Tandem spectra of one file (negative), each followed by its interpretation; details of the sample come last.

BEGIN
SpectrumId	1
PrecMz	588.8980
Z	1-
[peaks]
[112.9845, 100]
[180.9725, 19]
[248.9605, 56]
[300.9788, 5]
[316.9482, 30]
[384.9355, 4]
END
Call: Likely inorganic or metal-containing ion. Retention 642 s. Energy setting: 40.

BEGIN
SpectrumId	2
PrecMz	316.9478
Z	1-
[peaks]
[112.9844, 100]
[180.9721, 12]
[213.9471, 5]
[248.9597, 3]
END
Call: Probably not a sample metabolite as such: salt cluster ion, C5HO6F6Na2-. Retention 643 s. Energy setting: 40.

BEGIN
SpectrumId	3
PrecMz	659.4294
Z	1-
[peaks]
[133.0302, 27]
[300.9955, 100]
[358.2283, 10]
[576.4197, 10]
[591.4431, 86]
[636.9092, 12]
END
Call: Tentative composition C40H60NaO6-. This ion alone may not settle the call. Retention 642 s. Energy setting: 40.

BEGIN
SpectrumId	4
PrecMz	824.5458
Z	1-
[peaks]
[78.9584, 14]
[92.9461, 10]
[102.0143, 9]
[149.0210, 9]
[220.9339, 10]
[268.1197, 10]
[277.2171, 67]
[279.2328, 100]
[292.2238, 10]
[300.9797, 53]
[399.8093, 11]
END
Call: Composition C45H79NO10P-; not identified further. A better scan would help confirm this. Retention 640 s. Energy setting: 40.

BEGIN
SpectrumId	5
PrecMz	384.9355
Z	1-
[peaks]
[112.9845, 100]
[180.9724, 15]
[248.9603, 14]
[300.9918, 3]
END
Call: Probably not a sample metabolite as such: salt cluster ion, C6O6F9Na2-. Retention 642 s. Energy setting: 40.

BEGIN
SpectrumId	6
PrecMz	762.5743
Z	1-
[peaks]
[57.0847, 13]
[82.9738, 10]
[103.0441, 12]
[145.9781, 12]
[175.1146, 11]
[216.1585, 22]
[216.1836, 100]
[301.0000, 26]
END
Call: Tentative composition C41H80NO11-. This ion alone may not settle the call. Much of the strong signal is not assigned to this ion. Retention 639 s. Energy setting: 40.

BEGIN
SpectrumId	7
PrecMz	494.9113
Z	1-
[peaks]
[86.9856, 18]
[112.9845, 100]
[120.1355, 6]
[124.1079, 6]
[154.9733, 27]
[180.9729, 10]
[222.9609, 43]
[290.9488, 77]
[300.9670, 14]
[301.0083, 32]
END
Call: Likely inorganic or metal-containing ion. Retention 643 s. Energy setting: 40.

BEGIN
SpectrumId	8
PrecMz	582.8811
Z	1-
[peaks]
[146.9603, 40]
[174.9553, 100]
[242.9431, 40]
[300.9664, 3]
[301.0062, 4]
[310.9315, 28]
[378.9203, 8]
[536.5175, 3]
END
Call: Likely inorganic or metal-containing ion. Retention 641 s. Energy setting: 40.

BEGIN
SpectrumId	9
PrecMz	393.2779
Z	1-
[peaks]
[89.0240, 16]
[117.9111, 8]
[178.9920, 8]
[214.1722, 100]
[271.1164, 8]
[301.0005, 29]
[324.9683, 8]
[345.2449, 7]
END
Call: Composition C25H38NaO2-; not identified further. This ion alone may not settle the call. Retention 641 s. Energy setting: 40.

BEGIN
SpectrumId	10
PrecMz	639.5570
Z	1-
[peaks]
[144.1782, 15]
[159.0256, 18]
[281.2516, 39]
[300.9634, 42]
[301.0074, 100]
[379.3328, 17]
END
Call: Tentative composition C39H75O6-. Much of the strong signal is not assigned to this ion. Retention 639 s. Energy setting: 40.

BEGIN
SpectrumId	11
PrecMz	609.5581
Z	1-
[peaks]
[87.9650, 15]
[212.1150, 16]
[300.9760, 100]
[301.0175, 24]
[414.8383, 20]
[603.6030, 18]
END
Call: Likely inorganic or metal-containing ion. Retention 639 s. Energy setting: 40.

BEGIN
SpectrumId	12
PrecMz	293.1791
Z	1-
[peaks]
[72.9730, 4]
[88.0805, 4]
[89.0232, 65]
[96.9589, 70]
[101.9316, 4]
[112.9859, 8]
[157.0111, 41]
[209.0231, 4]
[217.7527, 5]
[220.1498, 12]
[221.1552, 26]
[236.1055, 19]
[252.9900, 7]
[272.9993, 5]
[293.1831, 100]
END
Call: Formula candidates: C14H29O4S- (43% of fragment height). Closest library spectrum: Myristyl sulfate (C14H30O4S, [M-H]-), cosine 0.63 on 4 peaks; too weak to name it. The spectrum may be mixed. Retention 641 s. Energy setting: 40.

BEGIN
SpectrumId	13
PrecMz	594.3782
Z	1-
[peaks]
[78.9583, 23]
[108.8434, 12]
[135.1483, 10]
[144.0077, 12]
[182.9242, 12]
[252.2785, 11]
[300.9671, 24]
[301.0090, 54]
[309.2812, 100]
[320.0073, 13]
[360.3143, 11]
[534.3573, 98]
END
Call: Composition C29H57NO9P-; not identified further. A better scan would help confirm this. Retention 644 s. Energy setting: 40.

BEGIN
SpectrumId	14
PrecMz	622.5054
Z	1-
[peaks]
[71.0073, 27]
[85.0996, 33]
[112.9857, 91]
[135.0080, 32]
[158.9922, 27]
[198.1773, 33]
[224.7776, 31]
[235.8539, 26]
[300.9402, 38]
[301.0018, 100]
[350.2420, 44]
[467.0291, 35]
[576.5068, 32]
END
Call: Likely inorganic or metal-containing ion. A better scan would help confirm this. The spectrum may be mixed. Retention 638 s. Energy setting: 40.

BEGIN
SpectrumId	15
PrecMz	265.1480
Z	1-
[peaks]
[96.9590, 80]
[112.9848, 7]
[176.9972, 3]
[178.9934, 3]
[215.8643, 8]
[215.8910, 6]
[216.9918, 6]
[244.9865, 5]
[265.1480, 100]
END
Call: Formula candidates: C12H25O4S- (32% of fragment height). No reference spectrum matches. Retention 641 s. Energy setting: 40.

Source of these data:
Organism or sample type: Triticum aestivum
MS platform: Thermo Q Exactive HF-X Orbitrap
Strain: Zhengmai 7698
Material: grain
Method: negative polarity, C18
Extract: 80% methanol
Sample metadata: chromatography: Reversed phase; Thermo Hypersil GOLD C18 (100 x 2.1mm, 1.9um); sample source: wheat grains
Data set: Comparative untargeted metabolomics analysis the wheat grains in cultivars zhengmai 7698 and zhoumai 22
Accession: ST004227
